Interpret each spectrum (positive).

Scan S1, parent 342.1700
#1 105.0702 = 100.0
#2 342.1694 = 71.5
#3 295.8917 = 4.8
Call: Best ion formula, uncertain: C20H24NO4+. Eluted at 272 s.
Peak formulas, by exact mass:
  105.0702 C8H9+
  342.1694 C20H24NO4+ (precursor)

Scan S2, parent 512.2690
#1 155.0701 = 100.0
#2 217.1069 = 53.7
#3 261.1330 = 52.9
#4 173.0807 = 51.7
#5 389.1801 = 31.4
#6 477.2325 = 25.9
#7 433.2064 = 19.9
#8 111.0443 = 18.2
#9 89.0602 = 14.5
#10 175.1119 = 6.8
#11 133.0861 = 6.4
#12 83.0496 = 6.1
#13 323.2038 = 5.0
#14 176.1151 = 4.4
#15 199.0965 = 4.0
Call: Best ion formula, uncertain: C22H42NO12+. Eluted at 274 s.
Peak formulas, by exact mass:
  83.0496 C5H7O+
  89.0602 C4H9O2+
  111.0443 C6H7O2+
  133.0861 C6H13O3+
  155.0701 C8H11O3+
  173.0807 C8H13O4+
  175.1119 C12H15O+
  199.0965 C10H15O4+
  217.1069 C10H17O5+
  261.1330 C12H21O6+
  433.2064 C20H33O10+ (loss of C2H9NO2)
  477.2325 C22H37O11+ (loss of H2O + NH3)
Ranked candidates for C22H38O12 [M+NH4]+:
  15% O=C(CCCCC(=O)OCCOC(=O)CCCCC(=O)OCCOCCO)OCCOCCO (in silico)
  85% not listed

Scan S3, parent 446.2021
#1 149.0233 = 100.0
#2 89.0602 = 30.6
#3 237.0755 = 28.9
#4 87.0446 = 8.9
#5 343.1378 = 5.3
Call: Ranked ion formulas (unconfirmed): C20H32NO10+, score 0.86. If right, neutral C20H28O10, [M+NH4]+. Under C20H32NO10+: fragments: 343.1378 C16H23O8+, 237.0755 C12H13O5+, 149.0233 C8H5O3+, 89.0602 C4H9O2+, 87.0446 C4H7O2+. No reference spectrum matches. Eluted at 275 s.

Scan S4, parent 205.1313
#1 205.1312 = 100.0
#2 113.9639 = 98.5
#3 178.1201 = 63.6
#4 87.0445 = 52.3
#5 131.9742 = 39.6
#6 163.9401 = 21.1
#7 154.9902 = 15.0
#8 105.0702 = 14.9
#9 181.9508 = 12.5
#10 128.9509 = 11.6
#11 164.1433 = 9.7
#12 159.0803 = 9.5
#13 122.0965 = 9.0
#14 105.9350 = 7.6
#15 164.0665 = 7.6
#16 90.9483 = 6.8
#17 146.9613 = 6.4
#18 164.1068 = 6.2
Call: Reads as inorganic or metal-containing ion. A better scan would help confirm this. Eluted at 276 s.

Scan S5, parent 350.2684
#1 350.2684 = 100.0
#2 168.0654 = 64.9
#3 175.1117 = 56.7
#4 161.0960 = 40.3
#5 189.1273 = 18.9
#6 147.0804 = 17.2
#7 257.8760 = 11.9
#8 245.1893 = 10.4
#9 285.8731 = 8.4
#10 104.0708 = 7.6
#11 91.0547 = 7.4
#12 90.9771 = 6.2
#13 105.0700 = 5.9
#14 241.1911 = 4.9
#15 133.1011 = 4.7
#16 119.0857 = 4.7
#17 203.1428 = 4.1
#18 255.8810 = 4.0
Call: Best ion formula, uncertain: C21H36NO3+. Eluted at 276 s.
Peak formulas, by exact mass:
  91.0547 C7H7+
  104.0708 C4H10NO2+
  105.0700 C8H9+
  119.0857 C9H11+
  133.1011 C10H13+
  147.0804 C10H11O+
  161.0960 C11H13O+
  168.0654 C8H10NO3+
  175.1117 C12H15O+
  189.1273 C13H17O+
  203.1428 C14H19O+
  245.1893 C17H25O+
  350.2684 C21H36NO3+ (precursor)

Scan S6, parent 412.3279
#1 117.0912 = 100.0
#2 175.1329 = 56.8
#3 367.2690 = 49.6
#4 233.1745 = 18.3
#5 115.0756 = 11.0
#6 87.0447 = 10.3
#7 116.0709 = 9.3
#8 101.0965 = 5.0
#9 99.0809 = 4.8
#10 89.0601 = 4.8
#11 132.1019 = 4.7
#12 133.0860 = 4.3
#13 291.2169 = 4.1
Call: Losses from the precursor: C2H7N to 367.2690. Small ions: 117.0912 C6H13O2+, 116.0709 C5H10NO2+, 115.0756 C6H11O2+, 87.0447 C4H7O2+. No confident formula. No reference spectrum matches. Eluted at 278 s.

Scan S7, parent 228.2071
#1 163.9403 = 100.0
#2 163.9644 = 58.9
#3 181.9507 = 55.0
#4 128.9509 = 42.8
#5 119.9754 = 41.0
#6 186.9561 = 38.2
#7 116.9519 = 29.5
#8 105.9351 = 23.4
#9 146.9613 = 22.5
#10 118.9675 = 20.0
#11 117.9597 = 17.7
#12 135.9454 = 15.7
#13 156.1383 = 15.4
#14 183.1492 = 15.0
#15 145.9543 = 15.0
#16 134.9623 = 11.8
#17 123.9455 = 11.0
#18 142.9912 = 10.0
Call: Reads as inorganic or metal-containing ion. Eluted at 279 s.

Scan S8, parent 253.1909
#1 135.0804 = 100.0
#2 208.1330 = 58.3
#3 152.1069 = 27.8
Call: Likely formula C14H21NO2 ([M+NH4]+, ion C14H25N2O2+). Eluted at 279 s.
Peak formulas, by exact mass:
  135.0804 C9H11O+
  152.1069 C9H14NO+
  208.1330 C12H18NO2+ (loss of C2H7N)

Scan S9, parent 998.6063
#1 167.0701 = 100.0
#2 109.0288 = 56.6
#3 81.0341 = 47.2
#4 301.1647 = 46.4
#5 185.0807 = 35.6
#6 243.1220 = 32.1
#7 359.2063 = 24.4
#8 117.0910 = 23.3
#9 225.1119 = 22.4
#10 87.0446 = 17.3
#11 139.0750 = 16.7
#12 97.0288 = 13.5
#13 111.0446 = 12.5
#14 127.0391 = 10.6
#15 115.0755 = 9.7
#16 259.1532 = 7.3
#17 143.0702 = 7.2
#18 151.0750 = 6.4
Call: Small ions: 127.0391 C6H7O3+, 117.0910 C6H13O2+, 115.0755 C6H11O2+, 111.0446 C6H7O2+, 109.0288 C6H5O2+, 97.0288 C5H5O2+, 87.0446 C4H7O2+, 81.0341 C5H5O+. No confident formula. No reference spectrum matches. Eluted at 281 s.

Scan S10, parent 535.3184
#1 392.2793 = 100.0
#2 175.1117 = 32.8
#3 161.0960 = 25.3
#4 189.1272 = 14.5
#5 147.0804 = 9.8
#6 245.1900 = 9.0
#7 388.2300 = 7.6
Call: Ranked ion formulas (unconfirmed): C29H47N2O5S+, score 0.10. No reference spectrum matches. Eluted at 282 s.

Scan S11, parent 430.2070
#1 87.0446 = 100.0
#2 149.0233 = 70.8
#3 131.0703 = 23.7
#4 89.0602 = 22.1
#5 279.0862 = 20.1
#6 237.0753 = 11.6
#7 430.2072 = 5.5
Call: Likely formula C20H28O9 ([M+NH4]+, ion C20H32NO9+). Likely class: Benzene and substituted derivatives. Eluted at 283 s.
Peak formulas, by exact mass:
  87.0446 C4H7O2+
  89.0602 C4H9O2+
  131.0703 C6H11O3+
  149.0233 C8H5O3+
  237.0753 C12H13O5+
  430.2072 C20H32NO9+ (precursor)

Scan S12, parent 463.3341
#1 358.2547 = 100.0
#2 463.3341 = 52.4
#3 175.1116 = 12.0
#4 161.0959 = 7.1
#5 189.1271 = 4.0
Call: Ranked ion formulas (unconfirmed): C30H43N2O2+, score 0.13. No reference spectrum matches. Eluted at 283 s.

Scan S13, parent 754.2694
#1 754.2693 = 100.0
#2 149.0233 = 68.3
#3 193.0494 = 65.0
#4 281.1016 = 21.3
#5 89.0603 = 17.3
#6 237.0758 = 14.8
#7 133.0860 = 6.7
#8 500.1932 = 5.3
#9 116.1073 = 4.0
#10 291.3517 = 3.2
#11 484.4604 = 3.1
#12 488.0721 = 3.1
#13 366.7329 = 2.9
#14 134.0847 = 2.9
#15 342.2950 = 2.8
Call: Small ions: 133.0860 C6H13O3+, 116.1073 C6H14NO+, 89.0603 C4H9O2+. Possible markers: 89.0603 (polyethylene glycol unit). Ranked ion formulas (unconfirmed): C38H44NO15+, score 0.41. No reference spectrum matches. Eluted at 287 s.

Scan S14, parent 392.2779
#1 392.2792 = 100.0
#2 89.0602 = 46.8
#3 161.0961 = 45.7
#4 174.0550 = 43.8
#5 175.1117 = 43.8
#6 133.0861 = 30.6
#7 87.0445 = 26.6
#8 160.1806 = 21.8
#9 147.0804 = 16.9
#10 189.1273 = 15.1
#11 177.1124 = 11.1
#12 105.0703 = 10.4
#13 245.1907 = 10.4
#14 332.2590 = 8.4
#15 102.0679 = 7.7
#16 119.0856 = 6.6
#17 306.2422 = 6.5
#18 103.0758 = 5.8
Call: Small ions: 160.1806 C8H22N3+, 133.0861 C6H13O3+, 119.0856 C9H11+, 105.0703 C8H9+, 103.0758 C5H11O2+, 89.0602 C4H9O2+, 87.0445 C4H7O2+. Possible markers: 133.0861 (polyethylene glycol unit), 89.0602 (polyethylene glycol unit). No confident formula. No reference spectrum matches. Eluted at 288 s.

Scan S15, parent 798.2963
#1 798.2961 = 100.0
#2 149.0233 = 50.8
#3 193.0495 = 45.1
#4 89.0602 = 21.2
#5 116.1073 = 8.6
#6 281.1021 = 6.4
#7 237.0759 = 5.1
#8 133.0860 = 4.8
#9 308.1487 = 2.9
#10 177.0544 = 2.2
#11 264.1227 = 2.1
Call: Small ions: 133.0860 C6H13O3+, 116.1073 C6H14NO+, 89.0602 C4H9O2+. Possible markers: 89.0602 (polyethylene glycol unit). No confident formula. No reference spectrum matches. Eluted at 289 s.

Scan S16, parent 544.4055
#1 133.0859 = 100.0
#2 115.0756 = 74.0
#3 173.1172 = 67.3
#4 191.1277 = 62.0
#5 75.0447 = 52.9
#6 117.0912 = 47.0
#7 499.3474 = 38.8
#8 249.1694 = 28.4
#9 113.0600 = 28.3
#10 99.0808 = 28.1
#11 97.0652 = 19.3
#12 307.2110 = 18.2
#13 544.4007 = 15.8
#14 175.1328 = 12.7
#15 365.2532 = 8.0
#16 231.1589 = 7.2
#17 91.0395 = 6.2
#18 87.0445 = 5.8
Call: Likely formula C26H54O10 ([M+NH4]+, ion C26H58NO10+). Eluted at 289 s.
Peak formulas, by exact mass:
  75.0447 C3H7O2+
  87.0445 C4H7O2+
  91.0395 C3H7O3+
  97.0652 C6H9O+
  99.0808 C6H11O+
  113.0600 C6H9O2+
  115.0756 C6H11O2+
  117.0912 C6H13O2+
  133.0859 C6H13O3+
  173.1172 C9H17O3+
  175.1328 C9H19O3+
  191.1277 C9H19O4+
  231.1589 C12H23O4+
  249.1694 C12H25O5+
  499.3474 C24H51O10+ (loss of C2H7N)
  544.4007 C26H58NO10+ (precursor)

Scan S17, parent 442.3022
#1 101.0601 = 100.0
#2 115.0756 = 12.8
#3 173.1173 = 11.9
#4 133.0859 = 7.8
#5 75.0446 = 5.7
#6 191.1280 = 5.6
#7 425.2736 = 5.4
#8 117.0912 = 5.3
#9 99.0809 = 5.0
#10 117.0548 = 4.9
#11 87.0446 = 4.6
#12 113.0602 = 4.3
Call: Likely formula C20H40O9 ([M+NH4]+, ion C20H44NO9+). Eluted at 290 s.
Peak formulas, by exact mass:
  75.0446 C3H7O2+
  87.0446 C4H7O2+
  99.0809 C6H11O+
  101.0601 C5H9O2+
  113.0602 C6H9O2+
  115.0756 C6H11O2+
  117.0548 C5H9O3+
  117.0912 C6H13O2+
  133.0859 C6H13O3+
  173.1173 C9H17O3+
  191.1280 C9H19O4+
  425.2736 C20H41O9+ (loss of NH3)

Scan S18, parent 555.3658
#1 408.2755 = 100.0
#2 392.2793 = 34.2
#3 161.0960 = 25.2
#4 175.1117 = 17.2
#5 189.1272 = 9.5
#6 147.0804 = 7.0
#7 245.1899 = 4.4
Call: Ranked ion formulas (unconfirmed): C29H51N2O8+, score 0.10. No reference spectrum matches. Eluted at 290 s.

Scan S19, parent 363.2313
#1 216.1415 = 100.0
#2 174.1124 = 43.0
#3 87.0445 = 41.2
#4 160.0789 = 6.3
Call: Small ions: 87.0445 C4H7O2+. Ranked ion formulas (unconfirmed): C17H35N2O4S+, score 0.31. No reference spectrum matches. Eluted at 291 s.

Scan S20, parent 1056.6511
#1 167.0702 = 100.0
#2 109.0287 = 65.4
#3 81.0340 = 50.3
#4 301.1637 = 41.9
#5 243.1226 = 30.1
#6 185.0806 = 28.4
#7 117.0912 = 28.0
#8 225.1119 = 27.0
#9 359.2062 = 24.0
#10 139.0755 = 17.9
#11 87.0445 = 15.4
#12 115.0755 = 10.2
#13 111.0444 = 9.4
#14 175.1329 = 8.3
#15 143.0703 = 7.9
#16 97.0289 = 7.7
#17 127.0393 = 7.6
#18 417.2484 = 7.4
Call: Small ions: 143.0703 C7H11O3+, 127.0393 C6H7O3+, 117.0912 C6H13O2+, 115.0755 C6H11O2+, 111.0444 C6H7O2+, 109.0287 C6H5O2+, 97.0289 C5H5O2+, 87.0445 C4H7O2+, 81.0340 C5H5O+. No confident formula. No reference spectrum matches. Eluted at 292 s.

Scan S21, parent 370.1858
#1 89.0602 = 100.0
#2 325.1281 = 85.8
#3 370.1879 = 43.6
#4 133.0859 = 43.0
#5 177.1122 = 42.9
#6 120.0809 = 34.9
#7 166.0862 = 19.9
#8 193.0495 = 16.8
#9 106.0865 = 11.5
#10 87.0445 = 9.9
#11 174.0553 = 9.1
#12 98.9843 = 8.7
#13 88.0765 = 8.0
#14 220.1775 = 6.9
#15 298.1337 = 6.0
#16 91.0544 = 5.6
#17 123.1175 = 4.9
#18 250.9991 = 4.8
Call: Losses from the precursor: C2H7N to 325.1281. Ranked ion formulas (unconfirmed): C18H28NO7+, score 0.78. Under C18H28NO7+: fragments: 325.1281 C16H21O7+, 193.0495 C10H9O4+, 177.1122 C8H17O4+, 174.0553 C10H8NO2+, 166.0862 C9H12NO2+, 133.0859 C6H13O3+, 123.1175 C9H15+, 91.0544 C7H7+, 89.0602 C4H9O2+, 87.0445 C4H7O2+. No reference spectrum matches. Eluted at 294 s.

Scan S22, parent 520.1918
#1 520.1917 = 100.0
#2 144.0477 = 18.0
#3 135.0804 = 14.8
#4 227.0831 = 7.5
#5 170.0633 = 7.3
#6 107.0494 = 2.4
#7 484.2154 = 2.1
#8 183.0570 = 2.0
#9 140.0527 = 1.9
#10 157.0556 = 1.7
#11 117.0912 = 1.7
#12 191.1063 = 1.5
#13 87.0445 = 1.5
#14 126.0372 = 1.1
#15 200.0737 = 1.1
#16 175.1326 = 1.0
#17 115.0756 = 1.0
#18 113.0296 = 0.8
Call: Losses from the precursor: HCl to 484.2154. Small ions: 135.0804 C9H11O+, 117.0912 C6H13O2+, 115.0756 C6H11O2+, 107.0494 C7H7O+, 87.0445 C4H7O2+. No confident formula. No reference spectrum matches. Eluted at 295 s.

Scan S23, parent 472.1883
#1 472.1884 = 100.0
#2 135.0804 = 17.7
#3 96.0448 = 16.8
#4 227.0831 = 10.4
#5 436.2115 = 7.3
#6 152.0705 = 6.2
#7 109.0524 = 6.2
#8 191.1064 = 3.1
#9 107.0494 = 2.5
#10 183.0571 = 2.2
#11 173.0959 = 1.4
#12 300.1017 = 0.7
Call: Best ion formula, uncertain: C26H31ClNO5+. Eluted at 297 s.
Peak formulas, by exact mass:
  96.0448 C5H6NO+
  107.0494 C7H7O+
  109.0524 C6H7NO+•
  135.0804 C9H11O+
  152.0705 C8H10NO2+
  173.0959 C12H13O+
  183.0571 C10H12ClO+
  191.1064 C12H15O2+
  227.0831 C12H16ClO2+
  436.2115 C26H30NO5+ (loss of HCl)
  472.1884 C26H31ClNO5+ (precursor)

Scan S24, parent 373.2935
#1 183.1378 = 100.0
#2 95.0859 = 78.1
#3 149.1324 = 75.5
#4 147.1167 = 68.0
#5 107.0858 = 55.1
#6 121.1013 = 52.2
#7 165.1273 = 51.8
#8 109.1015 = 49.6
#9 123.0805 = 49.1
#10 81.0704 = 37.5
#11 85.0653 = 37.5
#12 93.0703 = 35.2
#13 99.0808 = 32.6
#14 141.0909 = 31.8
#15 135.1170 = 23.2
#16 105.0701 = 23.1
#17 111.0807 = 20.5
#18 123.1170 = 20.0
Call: Best ion formula, uncertain: C21H41O5+. Eluted at 299 s.
Peak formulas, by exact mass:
  81.0704 C6H9+
  85.0653 C5H9O+
  93.0703 C7H9+
  95.0859 C7H11+
  99.0808 C6H11O+
  105.0701 C8H9+
  107.0858 C8H11+
  109.1015 C8H13+
  111.0807 C7H11O+
  121.1013 C9H13+
  123.0805 C8H11O+
  123.1170 C9H15+
  135.1170 C10H15+
  141.0909 C8H13O2+
  147.1167 C11H15+
  149.1324 C11H17+
  165.1273 C11H17O+
  183.1378 C11H19O2+

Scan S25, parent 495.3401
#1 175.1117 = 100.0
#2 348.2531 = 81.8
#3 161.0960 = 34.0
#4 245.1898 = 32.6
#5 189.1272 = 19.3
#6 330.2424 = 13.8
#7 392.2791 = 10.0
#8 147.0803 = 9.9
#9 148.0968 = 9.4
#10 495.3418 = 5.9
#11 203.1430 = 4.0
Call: Best ion formula, uncertain: C25H48N2NaO6+. This ion alone may not settle the call. Eluted at 299 s.
Peak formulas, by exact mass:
  147.0803 C10H11O+
  148.0968 C6H14NO3+
  161.0960 C11H13O+
  175.1117 C12H15O+
  189.1272 C13H17O+
  203.1430 C14H19O+
  245.1898 C17H25O+
  495.3418 C25H48N2NaO6+ (precursor)

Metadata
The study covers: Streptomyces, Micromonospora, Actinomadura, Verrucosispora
Acquired on: Q Exactive
Method: Q Exactive, C18, positive mode
Extract: ethyl acetate
Medium: medium A1
Strain: PTE-002
Material: bacterial culture crude extract
Time: 7 days
Data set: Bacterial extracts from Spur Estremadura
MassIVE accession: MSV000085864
